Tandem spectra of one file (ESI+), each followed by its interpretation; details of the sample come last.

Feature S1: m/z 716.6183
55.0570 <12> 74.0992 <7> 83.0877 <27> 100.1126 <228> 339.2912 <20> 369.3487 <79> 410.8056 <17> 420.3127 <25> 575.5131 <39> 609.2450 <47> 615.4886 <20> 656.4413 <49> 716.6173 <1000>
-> Best ion formula, uncertain: C45H82NO5+. It comes off at 452 s.
Peak assignments: 100.1126 = C6H14N+; 339.2912 = C21H39O3+; 420.3127 = C25H42NO4+; 716.6173 = C45H82NO5+ precursor
Chance of each structure for C45H81NO5 [M+H]+: C=C=C=C=CC(CCCCC)CC(=O)OCCCCCCCCC(CCCCCCCCOC(=O)CC(C)CCCCC)OCCCCN(C)C (0.08); C=C=C=C=CC(CCCCC)CCOC(=O)CCCCCCCC(CCCCCCCC(=O)OCCC(C)CCCCC)OCCCCN(C)C (0.06); something else (0.86)

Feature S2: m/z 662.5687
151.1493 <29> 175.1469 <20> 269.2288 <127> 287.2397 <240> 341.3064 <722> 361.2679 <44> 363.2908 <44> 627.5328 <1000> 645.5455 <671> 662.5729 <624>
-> The ion is C41H76NO5+. It comes off at 485 s.
Peak assignments: 269.2288 = C20H29+; 287.2397 = C20H31O+; 341.3064 = C21H41O3+; 363.2908 = C23H39O3+; 645.5455 = C41H73O5+ (loss of NH3); 662.5729 = C41H76NO5+ precursor

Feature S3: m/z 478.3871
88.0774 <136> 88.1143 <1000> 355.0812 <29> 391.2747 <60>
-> Best ion formula, uncertain: C29H52NO4+. A better scan would help confirm this. It comes off at 486 s.

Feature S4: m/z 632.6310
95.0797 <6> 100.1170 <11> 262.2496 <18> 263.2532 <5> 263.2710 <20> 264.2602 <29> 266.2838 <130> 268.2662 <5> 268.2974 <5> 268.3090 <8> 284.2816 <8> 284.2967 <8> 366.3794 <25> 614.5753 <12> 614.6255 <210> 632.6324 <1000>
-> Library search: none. Tentative formulas, best first: C42H82NO2+ (score 0.51, explains 45%). If C42H82NO2+: fragments: 614.6255 C42H80NO+, 266.2838 C18H36N+. Precursor loses H2O to 614.6255. It comes off at 515 s.

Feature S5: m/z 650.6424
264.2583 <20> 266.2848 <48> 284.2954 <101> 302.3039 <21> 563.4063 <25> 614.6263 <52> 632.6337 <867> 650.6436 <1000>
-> Tentatively the lipid Cer 42:1;O2 (C42H83NO3, [M+H]+). It comes off at 515 s.
Peak assignments: 266.2848 = C18H36N+; 284.2954 = C18H38NO+; 614.6263 = C42H80NO+ (loss of 2 H2O); 632.6337 = C42H82NO2+ (loss of H2O); 650.6436 = C42H84NO3+ precursor

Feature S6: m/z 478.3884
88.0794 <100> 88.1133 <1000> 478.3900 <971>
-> Best ion formula, uncertain: C29H52NO4+. It comes off at 517 s.
Peak assignments: 88.1133 = C5H14N+; 478.3900 = C29H52NO4+ precursor

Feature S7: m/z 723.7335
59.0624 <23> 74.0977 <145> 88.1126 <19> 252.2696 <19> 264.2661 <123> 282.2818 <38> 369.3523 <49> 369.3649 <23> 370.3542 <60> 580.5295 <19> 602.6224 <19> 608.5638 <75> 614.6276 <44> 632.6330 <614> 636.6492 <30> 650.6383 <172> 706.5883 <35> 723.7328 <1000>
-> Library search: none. Tentative formulas, best first: C46H95N2O3+ (score 0.16, explains 32%). By mass alone: 74.0977 C4H12N+. It comes off at 534 s.

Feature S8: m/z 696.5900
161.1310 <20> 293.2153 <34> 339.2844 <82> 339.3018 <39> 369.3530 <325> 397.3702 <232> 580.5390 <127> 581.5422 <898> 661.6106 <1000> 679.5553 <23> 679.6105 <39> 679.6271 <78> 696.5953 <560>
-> Best ion formula, uncertain: C45H78NO4+. Class: Steroids and steroid derivatives. A better scan would help confirm this. It comes off at 556 s.
Peak assignments: 369.3530 = C27H45+; 397.3702 = C25H49O3+; 696.5953 = C45H78NO4+ precursor

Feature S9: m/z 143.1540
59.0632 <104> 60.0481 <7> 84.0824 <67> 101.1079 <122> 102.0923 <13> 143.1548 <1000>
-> Ion C8H19N2+, likely [M+H]+ of C8H18N2; structure open. It comes off at 1072 s.

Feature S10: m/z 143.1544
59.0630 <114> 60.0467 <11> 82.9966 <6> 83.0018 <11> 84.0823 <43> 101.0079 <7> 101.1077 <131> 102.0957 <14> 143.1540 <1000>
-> Ion C8H19N2+, likely [M+H]+ of C8H18N2; structure open. Class: Organonitrogen compounds. It comes off at 1093 s.
Peak assignments: 84.0823 = C5H10N+ (loss of C3H9N); 101.1077 = C5H13N2+ (loss of C3H6); 143.1540 = C8H19N2+ precursor
Chance of each structure for C8H18N2 [M+H]+: N,N'-di(propan-2-yl)ethene-1,2-diamine, CC(C)NC=CNC(C)C (0.06); N,N'-di(propan-2-yl)ethanimidamide, CC(=NC(C)C)NC(C)C (0.06); something else (0.88)

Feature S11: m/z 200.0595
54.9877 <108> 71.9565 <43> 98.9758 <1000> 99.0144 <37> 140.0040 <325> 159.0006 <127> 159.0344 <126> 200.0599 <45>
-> Reads as calcium adduct ion (CaC7H14NO3+). It comes off at 1093 s.

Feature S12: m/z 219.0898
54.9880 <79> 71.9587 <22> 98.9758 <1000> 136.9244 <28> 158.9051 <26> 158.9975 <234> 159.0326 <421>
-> Reads as metal adduct ion. It comes off at 1094 s.

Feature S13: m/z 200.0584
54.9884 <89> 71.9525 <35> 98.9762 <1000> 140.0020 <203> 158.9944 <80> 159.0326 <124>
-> Reads as calcium adduct ion (CaC7H14NO3+). It comes off at 1105 s.

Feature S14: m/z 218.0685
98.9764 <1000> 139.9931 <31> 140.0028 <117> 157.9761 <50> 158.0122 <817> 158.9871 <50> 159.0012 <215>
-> Reads as calcium adduct ion (CaC5H17NO4Na+). It comes off at 1109 s.

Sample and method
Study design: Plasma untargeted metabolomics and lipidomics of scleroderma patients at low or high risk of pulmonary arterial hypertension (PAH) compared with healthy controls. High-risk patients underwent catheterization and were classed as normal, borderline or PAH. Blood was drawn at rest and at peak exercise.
Run type: pooled QC
Method: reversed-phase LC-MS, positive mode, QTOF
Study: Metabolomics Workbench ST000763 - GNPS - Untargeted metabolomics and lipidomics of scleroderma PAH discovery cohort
